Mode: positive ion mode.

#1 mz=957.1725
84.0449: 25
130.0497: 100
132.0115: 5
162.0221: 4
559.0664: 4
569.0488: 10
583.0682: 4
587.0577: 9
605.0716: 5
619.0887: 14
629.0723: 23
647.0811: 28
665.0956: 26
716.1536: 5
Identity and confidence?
Low-mass fragments fit 130.0497 C5H8NO3+, 84.0449 C4H6NO+. No confident formula. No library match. Retention 52.0 min.

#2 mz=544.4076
59.0499: 100 (C3H7O+)
74.9249: 5
79.8780: 5
100.0342: 6
103.0759: 10 (C5H11O2+)
115.0760: 7 (C6H11O2+)
117.0912: 22 (C6H13O2+)
161.1171: 7 (C8H17O3+)
224.8551: 5
236.2037: 6
Identity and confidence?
C26H58NO10+; most likely C26H54O10 as [M+NH4]+. No structure assigned. Confidence 0.83. Retention 52.2 min.
Chance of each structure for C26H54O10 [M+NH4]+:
  CC(O)COC(C)COC(C)COC(C)COC(C)COC(C)COC(C)COC(C)COCCO (in silico) (13%)
  CC(CO)OCC(C)OCC(C)OCC(C)OCC(C)OCC(C)OCC(C)OCC(C)OCCO (in silico) (7%)
  not listed (80%)

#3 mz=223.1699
69.0706: 7 (C5H9+ loss of C9H14O2)
81.0705: 14 (C6H9+ loss of C8H14O2)
93.0701: 10 (C7H9+ loss of C7H14O2)
95.0857: 9 (C7H11+ loss of C7H12O2)
107.0854: 12 (C8H11+ loss of C6H12O2)
113.0593: 8 (C6H9O2+ loss of C8H14)
147.1169: 12 (C11H15+ loss of C3H8O2)
149.0235: 36
149.1324: 14 (C11H17+ loss of C3H6O2)
153.0909: 10 (C9H13O2+ loss of C5H10)
161.1326: 9 (C12H17+ loss of C2H6O2)
187.1484: 14 (C14H19+ loss of 2 H2O)
199.9967: 9
223.1683: 100 (C14H23O2+ (precursor))
Identity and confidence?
C14H23O2+; most likely C14H22O2 as [M+H]+. No structure assigned. Confidence 0.79. Retention 52.8 min.
Chance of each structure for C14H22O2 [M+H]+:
  CC1C(=O)OC2CC(C)(C3CCC3)CCC21 (25%)
  CC=CCC1(C)CCC2C(C1)OC(=O)C2C (6%)
  2,6,6-trimethyl-8-oxatricyclo[5.4.1.01,5]dodecan-9-one, CC1CCC2C(C)(C)C3CC12CCC(=O)O3 (5%)
  CC12CCC3CCCCC3(C)C1CC(=O)O2 (4%)
  not listed (60%)

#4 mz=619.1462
201.0548: 5 (C12H9O3+)
215.0700: 20 (C13H11O3+)
219.0647: 100 (C12H11O4+)
243.0638: 6 (C14H11O4+)
261.0746: 14 (C14H13O5+)
271.0596: 5 (C15H11O5+)
299.0536: 5 (C16H11O6+)
306.1953: 4
325.0338: 8 (C17H9O7+)
331.0795: 7 (C17H15O7+)
343.0437: 23 (C17H11O8+)
359.0758: 16 (C18H15O8+)
385.0538: 17 (C19H13O9+)
403.0646: 71 (C19H15O10+)
504.5550: 4
Identity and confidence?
C32H27O13+; most likely C32H26O13 as [M+H]+. No structure assigned. Confidence 0.72. Retention 53.1 min.

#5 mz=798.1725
84.0446: 21 (C4H6NO+)
122.0275: 25 (C3H8NO2S+)
130.0497: 100 (C5H8NO3+)
146.0267: 36 (C5H8NO2S+)
471.0696: 19 (C26H15O9+)
479.0750: 14 (C28H15O8+)
487.1015: 13 (C27H19O9+)
493.0910: 12 (C29H17O8+)
495.0698: 15 (C28H15O9+)
497.0855: 19 (C28H17O9+)
511.0993: 28 (C29H19O9+)
513.0726: 30
515.1004: 23
529.1104: 17 (C29H21O10+)
531.0898: 18 (C28H19O11+)
539.0973: 27
553.1104: 17
557.1066: 58
571.1207: 15
573.0980: 14 (C34H21O7S+)
575.1154: 25
599.1158: 16
Annotation?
Tentative composition C37H36NO17S+. Confidence 0.81. Retention 53.3 min.

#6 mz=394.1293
278.1172: 5 (C18H16NO2+ loss of C4H4O4)
306.1112: 18 (C19H16NO3+ loss of C3H4O3)
334.1060: 100 (C20H16NO4+ loss of C2H4O2)
335.1140: 5
394.1282: 11 (C22H20NO6+ (precursor))
Best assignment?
Tentative composition C22H20NO6+. Confidence 0.70. Retention 54.0 min.

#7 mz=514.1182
76.8899: 6
141.1631: 6
154.0818: 5
262.2135: 6
287.9587: 6
295.1109: 8 (C22H15O+)
376.0608: 7
394.0732: 36 (C21H16NO5S+ loss of C4H8O4)
404.0561: 30
412.3113: 6
418.0747: 60 (C23H16NO5S+ loss of C2H8O4)
420.0916: 9 (C23H18NO5S+ loss of C2H6O4)
422.0685: 8 (C22H16NO6S+ loss of C3H8O3)
426.1008: 34 (C22H20NO6S+ loss of C3H4O3)
429.2831: 6
436.0839: 100 (C23H18NO6S+ loss of C2H6O3)
446.0675: 23 (C24H16NO6S+ loss of CH8O3)
450.0995: 44 (C24H20NO6S+ loss of CH2O2 + H2O)
454.0960: 52 (C23H20NO7S+ loss of C2H4O2)
464.0787: 91 (C24H18NO7S+ loss of CH6O2)
482.0885: 25 (C24H20NO8S+ loss of CH4O)
496.1046: 70 (C25H22NO8S+ loss of H2O)
What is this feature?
Tentative composition C25H24NO9S+. Confidence 0.53. Retention 54.4 min.

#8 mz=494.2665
69.0705: 5 (C5H9+)
144.0804: 12 (C10H10N+)
146.0594: 4 (C9H8NO+)
188.0706: 10 (C11H10NO2+)
198.1271: 39 (C14H16N+)
200.0705: 4 (C12H10NO2+)
202.0856: 42 (C12H12NO2+)
214.1214: 5 (C14H16NO+)
256.1323: 100 (C16H18NO2+)
295.1281: 9 (C14H19N2O5+ loss of C14H17N)
341.1848: 4 (C20H25N2O3+ loss of C8H11NO2)
Identity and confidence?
C28H36N3O5+; most likely C28H35N3O5 as [M+H]+. No structure assigned. Confidence 0.87. Retention 54.5 min.

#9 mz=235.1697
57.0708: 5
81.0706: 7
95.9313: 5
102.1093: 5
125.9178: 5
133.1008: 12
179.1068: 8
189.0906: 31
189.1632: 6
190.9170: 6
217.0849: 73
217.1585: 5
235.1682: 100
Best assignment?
Tentative composition C15H23O2+. Retention 54.9 min.

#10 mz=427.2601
81.0704: 5 (C6H9+)
83.0861: 5 (C6H11+)
95.0859: 8 (C7H11+)
109.1012: 5 (C8H13+)
175.0861: 100 (C10H11N2O+)
179.1788: 4 (C13H23+)
203.0807: 5 (C11H11N2O2+)
367.2359: 5 (C23H31N2O2+ loss of C2H4O2)
399.2633: 11 (C24H35N2O3+ loss of CO)
427.2581: 30 (C25H35N2O4+ (precursor))
Which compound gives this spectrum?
Tentative composition C25H35N2O4+. This scan alone may not settle the call. Confidence 0.81. Retention 54.9 min.

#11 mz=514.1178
52.9576: 5
73.0671: 5
75.0660: 5
75.0702: 6
84.9757: 5
376.0642: 7
390.0788: 6 (C22H16NO4S+ loss of C3H8O5)
394.0692: 10
404.0578: 40 (C22H14NO5S+ loss of C3H10O4)
418.0734: 64 (C23H16NO5S+ loss of C2H8O4)
420.0848: 9
426.0996: 21 (C22H20NO6S+ loss of C3H4O3)
436.0846: 100 (C23H18NO6S+ loss of C2H6O3)
446.0679: 21 (C24H16NO6S+ loss of CH8O3)
450.0986: 61 (C24H20NO6S+ loss of CH2O2 + H2O)
454.0920: 20
464.0798: 97 (C24H18NO7S+ loss of CH6O2)
478.0952: 8 (C25H20NO7S+ loss of 2 H2O)
496.1040: 82 (C25H22NO8S+ loss of H2O)
Identity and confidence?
Tentative composition C25H24NO9S+. Confidence 0.53. Retention 55.2 min.

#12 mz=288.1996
57.0707: 8 (C4H9+)
69.0706: 11 (C5H9+)
71.0862: 5 (C5H11+)
83.0860: 13 (C6H11+)
87.0809: 18 (C5H11O+)
95.0859: 26 (C7H11+ loss of C8H19NO2S)
97.0650: 10 (C6H9O+ loss of C9H21NOS)
97.1014: 27 (C7H13+ loss of C8H17NO2S)
107.0856: 9 (C8H11+ loss of C7H19NO2S)
109.1013: 5 (C8H13+ loss of C7H17NO2S)
111.0806: 12 (C7H11O+ loss of C8H19NOS)
121.1011: 13 (C9H13+ loss of C6H17NO2S)
123.1165: 9 (C9H15+ loss of C6H15NO2S)
137.1321: 7 (C10H17+ loss of C5H13NO2S)
163.1475: 28 (C12H19+ loss of C3H11NO2S)
181.1581: 39 (C12H21O+ loss of C3H9NOS)
224.2002: 100 (C14H26NO+ loss of CH4OS)
What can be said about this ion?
C15H30NO2S+; most likely C15H29NO2S as [M+H]+. No structure assigned. Confidence 0.70. Retention 55.2 min.

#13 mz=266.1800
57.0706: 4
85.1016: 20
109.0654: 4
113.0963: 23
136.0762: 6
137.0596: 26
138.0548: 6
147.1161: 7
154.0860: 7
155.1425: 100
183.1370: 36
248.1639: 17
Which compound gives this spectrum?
Low-mass fragments fit 85.1016 C6H13+. No confident formula. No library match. Retention 55.3 min.

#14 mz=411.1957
101.9616: 7
130.0501: 14 (C5H8NO3+)
150.0915: 8 (C9H12NO+)
177.9691: 8
230.1539: 11 (C15H20NO+ loss of C5H11NO4S)
244.1696: 7 (C16H22NO+ loss of C4H9NO4S)
264.1411: 50 (C15H22NOS+ loss of C5H9NO4)
267.7659: 7
275.7775: 8
278.1570: 12 (C16H24NOS+ loss of C4H7NO4)
282.1512: 7 (C15H24NO2S+ loss of C5H7NO3)
296.1676: 25 (C16H26NO2S+ loss of C4H5NO3)
305.1673: 28 (C17H25N2OS+ loss of C3H6O4)
318.3289: 7
323.1776: 100 (C17H27N2O2S+ loss of C3H4O3)
369.1826: 68 (C18H29N2O4S+ loss of C2H2O)
What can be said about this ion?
C20H31N2O5S+; most likely C20H30N2O5S as [M+H]+. No structure assigned. Likely class: Carboxylic acids and derivatives. Confidence 0.74. Retention 55.5 min.

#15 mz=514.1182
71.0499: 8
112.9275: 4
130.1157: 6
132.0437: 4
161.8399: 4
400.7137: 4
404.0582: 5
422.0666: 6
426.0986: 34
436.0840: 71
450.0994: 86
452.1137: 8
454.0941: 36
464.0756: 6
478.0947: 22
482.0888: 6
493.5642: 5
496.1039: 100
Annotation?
Neutral losses: 2 H2O to 478.0947, C2H4O2 to 454.0941, CH2O2 + H2O to 450.0994. Low-mass fragments fit 71.0499 C4H7O+. No confident formula. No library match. Retention 55.6 min.

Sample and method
Species: Streptomyces coelicolor
MS platform: Diones UltiMate 3000
Preparation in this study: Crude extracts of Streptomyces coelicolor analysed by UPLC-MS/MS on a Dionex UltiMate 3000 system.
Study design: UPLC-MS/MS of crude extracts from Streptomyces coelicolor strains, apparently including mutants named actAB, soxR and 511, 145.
Data set: Streptomyces data August 2019
